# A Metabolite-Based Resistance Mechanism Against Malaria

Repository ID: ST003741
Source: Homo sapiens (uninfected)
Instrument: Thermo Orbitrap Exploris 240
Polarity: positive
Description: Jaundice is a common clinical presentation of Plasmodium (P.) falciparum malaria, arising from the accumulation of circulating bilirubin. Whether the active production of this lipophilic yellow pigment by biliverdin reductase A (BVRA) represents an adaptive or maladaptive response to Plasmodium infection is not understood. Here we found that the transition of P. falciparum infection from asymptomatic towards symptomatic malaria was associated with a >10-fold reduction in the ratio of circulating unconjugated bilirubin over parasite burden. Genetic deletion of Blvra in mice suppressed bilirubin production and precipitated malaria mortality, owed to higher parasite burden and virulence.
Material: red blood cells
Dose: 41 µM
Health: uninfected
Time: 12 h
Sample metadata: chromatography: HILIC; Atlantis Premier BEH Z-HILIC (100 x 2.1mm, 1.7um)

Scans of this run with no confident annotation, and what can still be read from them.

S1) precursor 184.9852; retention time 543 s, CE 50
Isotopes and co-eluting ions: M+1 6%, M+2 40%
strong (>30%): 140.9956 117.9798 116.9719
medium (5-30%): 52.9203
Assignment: Likely inorganic or metal-containing ion. Confidence 0.65.

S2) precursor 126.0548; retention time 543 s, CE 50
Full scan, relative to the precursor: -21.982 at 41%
strong (>30%): 108.0443 [C6H6NO+ (H2O lost)]
medium (5-30%): 126.0552 [precursor] 80.0496 [C5H6N+ (CH2O2 lost)] 44.0494 [C2H6N+ (C4H2O2 lost)]
Assignment: C6H8NO2+; most likely C6H7NO2 as [M+H]+. No structure assigned. Confidence 0.80.

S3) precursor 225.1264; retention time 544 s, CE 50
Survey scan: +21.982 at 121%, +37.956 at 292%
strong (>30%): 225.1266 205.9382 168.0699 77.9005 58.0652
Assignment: The ion is C8H21N2O3S+. This scan alone may not settle the call.

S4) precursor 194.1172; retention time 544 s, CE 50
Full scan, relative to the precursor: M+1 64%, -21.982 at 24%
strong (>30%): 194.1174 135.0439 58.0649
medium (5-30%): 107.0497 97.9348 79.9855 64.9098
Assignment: Losses from the precursor: C3H9N to 135.0439. By mass alone: 58.0649 C3H8N+. Formula: undetermined. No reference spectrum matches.

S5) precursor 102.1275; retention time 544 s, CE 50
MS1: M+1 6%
strong (>30%): 102.1276 [precursor]
medium (5-30%): 74.0965 [C4H12N+ (C2H4 lost)] 58.0651 [C3H8N+ (C3H8 lost)] 56.0496 46.0652 [C2H8N+ (C4H8 lost)]
weak (<5%): 78.0586 73.9057 54.0276
Assignment: C6H16N+; most likely C6H15N as [M+H]+. No structure assigned. Class: Organonitrogen compounds. Confidence 0.94.
Ranked candidates for C6H15N [M+H]+: 0.47 Triethylamine, CCN(CC)CC; 0.04 Dipropylamine, CCCNCCC; 0.04 hexylamine, CCCCCCN; 0.45 not listed

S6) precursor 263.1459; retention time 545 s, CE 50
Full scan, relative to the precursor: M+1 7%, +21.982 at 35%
strong (>30%): 132.0767 [C4H10N3O2+] 90.0551 [C3H8NO2+]
medium (5-30%): 204.1051
Assignment: [2M+H]+ of C4H9N3O2, probably Creatine, CN(CC(=O)O)C(=N)N. Class: Carboxylic acids and derivatives. Another ion of the same compound would help confirm this. Confidence 0.85.

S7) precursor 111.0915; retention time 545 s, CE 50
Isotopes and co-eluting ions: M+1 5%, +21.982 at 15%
strong (>30%): 111.0916 [precursor]
medium (5-30%): 70.0651 [C4H8N+ (C2H3N lost)]
weak (<5%): 42.0338 [C2H4N+ (C4H7N lost)]
Assignment: The ion is C6H11N2+. This scan alone may not settle the call. Confidence 0.97.

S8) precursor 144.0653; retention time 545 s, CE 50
strong (>30%): 144.0653 [precursor] 72.0807 [C4H10N+ (C2O3 lost)]
medium (5-30%): 112.1526 98.0602 [C5H8NO+ (CH2O2 lost)] 96.0443 [C5H6NO+ (CH4O2 lost)] 84.0446 [C4H6NO+ (C2H4O2 lost)] 48.0169 46.0577
Assignment: C6H10NO3+; most likely C6H9NO3 as [M+H]+. No structure assigned. Confidence 0.83. The spectrum may be mixed.
Ranked candidates for C6H9NO3 [M+H]+: 0.22 Trimethadione, CN1C(=O)OC(C)(C)C1=O; 0.78 not listed

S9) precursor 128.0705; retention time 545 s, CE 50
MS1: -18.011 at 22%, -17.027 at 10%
strong (>30%): 128.0705 [precursor] 82.0650 [C5H8N+ (CH2O2 lost)]
medium (5-30%): 119.8537 73.9755 55.0542 [C4H7+ (C2H3NO2 lost)]
Assignment: C6H10NO2+; most likely C6H9NO2 as [M+H]+. No structure assigned. Confidence 0.78.
Ranked candidates for C6H9NO2 [M+H]+: 0.16 4-Methylene-proline, C=C1CNC(C(=O)O)C1; 0.10 2,3,4,5-tetrahydropyridine-2-carboxylic acid, O=C(O)C1CCCC=N1; 0.05 [(2R)-4-methylidenepyrrolidin-2-yl] formate, C=C1CNC(OC=O)C1; 0.69 not listed

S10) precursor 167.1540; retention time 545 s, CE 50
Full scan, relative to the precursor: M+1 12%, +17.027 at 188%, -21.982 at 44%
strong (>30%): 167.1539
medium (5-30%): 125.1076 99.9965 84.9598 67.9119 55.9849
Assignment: The ion is C10H19N2+. This scan alone may not settle the call.

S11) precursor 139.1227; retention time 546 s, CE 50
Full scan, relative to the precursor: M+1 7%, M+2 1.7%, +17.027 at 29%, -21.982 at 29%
strong (>30%): 139.1228 [precursor]
medium (5-30%): 111.0917 [C6H11N2+ (C2H4 lost)] 98.0964 [C6H12N+ (C2H3N lost)] 97.0761 [C5H9N2+ (C3H6 lost)] 92.1100 70.0650 [C4H8N+ (C4H7N lost)]
weak (<5%): 121.0403 110.0842 81.9963 42.0338 [C2H4N+ (C6H11N lost)]
Assignment: The ion is C8H15N2+. Confidence 1.00.

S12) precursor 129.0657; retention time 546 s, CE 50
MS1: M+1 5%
strong (>30%): 112.0997 83.0603 [C4H7N2+ (CH2O2 lost)]
medium (5-30%): 129.0653 [precursor] 112.1121 84.0809
weak (<5%): 58.0653
Assignment: C5H9N2O2+; most likely C5H8N2O2 as [M+H]+. No structure assigned. Class: Carboxylic acids and derivatives. Confidence 0.86.

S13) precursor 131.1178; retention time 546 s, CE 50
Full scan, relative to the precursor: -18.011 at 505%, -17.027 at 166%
strong (>30%): 131.1175 [precursor] 90.0551 44.0494 [C2H6N+ (C4H9NO lost)]
medium (5-30%): 111.0275 88.0759 [C4H10NO+ (C2H5N lost)] 86.0959 [C5H12N+ (CH3NO lost)] 84.9152
Assignment: C6H15N2O+; most likely C6H14N2O as [M+H]+. No structure assigned. Confidence 0.75.

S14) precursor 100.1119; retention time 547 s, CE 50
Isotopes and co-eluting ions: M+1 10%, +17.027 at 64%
strong (>30%): 100.1120 [precursor]
medium (5-30%): 72.0809 [C4H10N+ (C2H4 lost)] 58.0650 [C3H8N+ (C3H6 lost)] 55.0543 [C4H7+ (C2H7N lost)]
Assignment: C6H14N+; most likely C6H13N as [M+H]+. No structure assigned. Class: Organonitrogen compounds. Confidence 0.79.
Ranked candidates for C6H13N [M+H]+: 0.21 N-ethylpyrrolidine, CCN1CCCC1; 0.15 N,N,2-trimethylcyclopropan-1-amine, CC1CC1N(C)C; 0.10 1-ethyl-2-methylcyclopropan-1-amine, CCC1(N)CC1C; 0.54 not listed

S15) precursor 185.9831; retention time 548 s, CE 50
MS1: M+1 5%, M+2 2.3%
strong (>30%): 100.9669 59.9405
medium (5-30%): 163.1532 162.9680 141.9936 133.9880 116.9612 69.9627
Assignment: Likely inorganic or metal-containing ion. Confidence 0.80.

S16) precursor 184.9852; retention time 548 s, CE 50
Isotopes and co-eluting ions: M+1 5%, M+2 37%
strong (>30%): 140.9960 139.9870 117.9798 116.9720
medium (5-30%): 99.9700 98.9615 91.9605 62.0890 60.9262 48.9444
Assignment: Likely inorganic or metal-containing ion. Confidence 0.80.

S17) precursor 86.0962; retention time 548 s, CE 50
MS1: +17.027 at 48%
strong (>30%): 86.0966 [precursor] 44.0494 [C2H6N+ (C3H6 lost)]
medium (5-30%): 69.0701 [C5H9+ (NH3 lost)]
Assignment: C5H12N+; most likely C5H11N as [M+H]+. No structure assigned. Confidence 0.88.
Ranked candidates: 0.15 Piperidine, C1CCNCC1 as [M+H]+; 0.05 4-aminopentan-2-ol, CC(N)CC(C)O as [M+H-H2O]+; 0.03 3-methylbutan-1-imine, CC(C)CC=N as [M+H]+; 0.77 not listed

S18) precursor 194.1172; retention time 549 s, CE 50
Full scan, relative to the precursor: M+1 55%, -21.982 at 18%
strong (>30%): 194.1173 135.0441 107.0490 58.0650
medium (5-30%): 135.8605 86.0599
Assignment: Losses from the precursor: C3H9N to 135.0441. By mass alone: 107.0490 C7H7O+, 86.0599 C4H8NO+, 58.0650 C3H8N+. Formula: undetermined. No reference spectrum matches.

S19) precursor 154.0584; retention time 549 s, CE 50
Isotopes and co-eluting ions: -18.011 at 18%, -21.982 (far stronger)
strong (>30%): 136.0486 [C4H7N3NaO+ (H2O lost)]
medium (5-30%): 132.1308 95.0584 [C3H8N2Na+ (CHNO2 lost)] 73.0755 [C3H9N2+ (CNNaO2 lost)]
Assignment: Tentative composition C4H9N3NaO2+. Class: Carboxylic acids and derivatives. Confidence 0.64.
Ranked candidates for C4H9N3O2 [M+Na]+: 0.48 Creatine, CN(CC(=O)O)C(=N)N; 0.52 not listed

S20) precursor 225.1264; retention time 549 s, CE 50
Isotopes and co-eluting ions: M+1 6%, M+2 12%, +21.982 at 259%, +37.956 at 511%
strong (>30%): 225.1266 [precursor] 142.0703 138.0157 58.0652 [C3H8N+] 50.0026 [C3N+]
Assignment: The ion is C8H21N2O3S+. This scan alone may not settle the call. Confidence 0.97.
Ranked candidates for C8H21N2O3S [M]+: 0.30 3-aminopropyl-dimethyl-(3-sulfopropyl)azanium, C[N+](C)(CCCN)CCCS(=O)(=O)O; 0.70 not listed

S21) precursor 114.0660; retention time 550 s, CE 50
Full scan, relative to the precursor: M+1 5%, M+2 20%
strong (>30%): 114.0660 [precursor] 44.0494 [C2H6N+ (C2H2N2O lost)]
medium (5-30%): 86.0711 [C3H8N3+ (CO lost)] 72.0807
weak (<5%): 86.0599 70.0651 58.0651 [C3H8N+ (CN2O lost)] 43.0177
Assignment: [M+H]+ of C4H7N3O, probably Creatinine, CN1CC(=O)NC1=N. Class: Carboxylic acids and derivatives. Confidence 0.87.
Ranked candidates for C4H7N3O [M+H]+: 0.87 Creatinine, CN1CC(=O)NC1=N; 0.13 not listed

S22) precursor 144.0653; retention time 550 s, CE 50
strong (>30%): 144.0652 [precursor] 98.0598 [C5H8NO+ (CH2O2 lost)] 72.0808 [C4H10N+ (C2O3 lost)]
medium (5-30%): 126.0553 [C6H8NO2+ (H2O lost)] 96.0444 [C5H6NO+ (CH4O2 lost)] 84.0450 [C4H6NO+ (C2H4O2 lost)] 55.0542 [C4H7+ (C2H3NO3 lost)] 50.0523 43.0177 [C2H3O+]
Assignment: C6H10NO3+; most likely C6H9NO3 as [M+H]+. No structure assigned. Confidence 0.84. The spectrum may be mixed.
Ranked candidates for C6H9NO3 [M+H]+: 0.22 Trimethadione, CN1C(=O)OC(C)(C)C1=O; 0.78 not listed

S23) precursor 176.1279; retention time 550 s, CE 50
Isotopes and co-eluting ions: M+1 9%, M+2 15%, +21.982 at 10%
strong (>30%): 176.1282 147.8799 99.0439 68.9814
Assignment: The ion is C8H18NO3+.

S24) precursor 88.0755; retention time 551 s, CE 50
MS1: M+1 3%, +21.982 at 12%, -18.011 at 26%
strong (>30%): 88.0756 [precursor] 70.0650 [C4H8N+ (H2O lost)]
medium (5-30%): 65.0491 43.0179 [C2H3O+ (C2H7N lost)]
Assignment: C4H10NO+; most likely C4H9NO as [M+H]+. No structure assigned. Confidence 0.85.

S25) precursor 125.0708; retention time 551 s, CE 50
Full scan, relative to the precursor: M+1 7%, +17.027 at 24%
strong (>30%): 125.0715 [precursor] 107.0607 [C6H7N2+ (H2O lost)] 80.0497 [C5H6N+ (CH3NO lost)]
medium (5-30%): 44.0495 [C2H6N+ (C4H3NO lost)]
Assignment: C6H9N2O+; most likely C6H8N2O as [M+H]+. No structure assigned. Confidence 0.79.
Ranked candidates for C6H8N2O [M+H]+: 0.27 4-aminopyridine-3-methanol, Nc1ccncc1CO; 0.73 not listed

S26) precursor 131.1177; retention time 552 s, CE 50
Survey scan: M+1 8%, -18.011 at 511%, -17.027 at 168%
strong (>30%): 131.1177 [precursor]
medium (5-30%): 95.0617 88.0757 [C4H10NO+ (C2H5N lost)] 57.0698 [C4H9+ (C2H6N2O lost)]
Assignment: C6H15N2O+; most likely C6H14N2O as [M+H]+. No structure assigned. Confidence 0.73.

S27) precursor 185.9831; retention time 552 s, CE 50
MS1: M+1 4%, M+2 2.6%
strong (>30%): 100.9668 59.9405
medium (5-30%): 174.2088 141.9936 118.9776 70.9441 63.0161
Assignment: Likely inorganic or metal-containing ion. Confidence 0.80.

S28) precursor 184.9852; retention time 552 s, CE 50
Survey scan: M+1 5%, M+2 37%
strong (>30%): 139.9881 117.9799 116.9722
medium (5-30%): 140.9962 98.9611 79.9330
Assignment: Likely inorganic or metal-containing ion. Confidence 0.80.

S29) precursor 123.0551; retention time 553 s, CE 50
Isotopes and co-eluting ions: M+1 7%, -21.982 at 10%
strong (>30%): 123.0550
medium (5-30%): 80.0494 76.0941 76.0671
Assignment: C6H7N2O+; most likely C6H6N2O as [M+H]+. No structure assigned.

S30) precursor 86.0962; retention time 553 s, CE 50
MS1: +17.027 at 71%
strong (>30%): 86.0961 [precursor] 44.0495 [C2H6N+ (C3H6 lost)]
medium (5-30%): 69.1020 69.0696 [C5H9+ (NH3 lost)]
Assignment: C5H12N+; most likely C5H11N as [M+H]+. No structure assigned. Confidence 0.83.
Ranked candidates for C5H11N [M+H]+: 0.21 Piperidine, C1CCNCC1; 0.79 not listed

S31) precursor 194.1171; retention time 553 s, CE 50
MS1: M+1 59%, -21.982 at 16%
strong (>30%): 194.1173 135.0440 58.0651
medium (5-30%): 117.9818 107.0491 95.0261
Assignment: Losses from the precursor: C3H9N to 135.0440. By mass alone: 107.0491 C7H7O+, 58.0651 C3H8N+. Formula: undetermined. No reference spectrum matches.

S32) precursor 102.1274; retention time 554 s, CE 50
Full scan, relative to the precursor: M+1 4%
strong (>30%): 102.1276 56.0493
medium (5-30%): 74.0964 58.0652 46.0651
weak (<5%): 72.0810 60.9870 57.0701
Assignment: C6H16N+; most likely C6H15N as [M+H]+. No structure assigned.

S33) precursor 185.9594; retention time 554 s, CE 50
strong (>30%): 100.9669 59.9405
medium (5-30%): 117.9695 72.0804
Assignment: Likely inorganic or metal-containing ion. Confidence 0.80. The spectrum may be mixed.

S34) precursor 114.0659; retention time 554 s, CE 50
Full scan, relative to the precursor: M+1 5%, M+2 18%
strong (>30%): 114.0660 [precursor] 44.0494 [C2H6N+ (C2H2N2O lost)]
medium (5-30%): 86.0710 [C3H8N3+ (CO lost)] 72.0806
weak (<5%): 86.0599 72.0443 70.0649 58.0651 55.0540 43.0179 [C2H3O+ (C2H5N3 lost)]
Assignment: [M+H]+ of C4H7N3O, probably Creatinine, CN1CC(=O)NC1=N. Class: Carboxylic acids and derivatives. Confidence 0.87.
Ranked candidates for C4H7N3O [M+H]+: 0.87 Creatinine, CN1CC(=O)NC1=N; 0.13 not listed
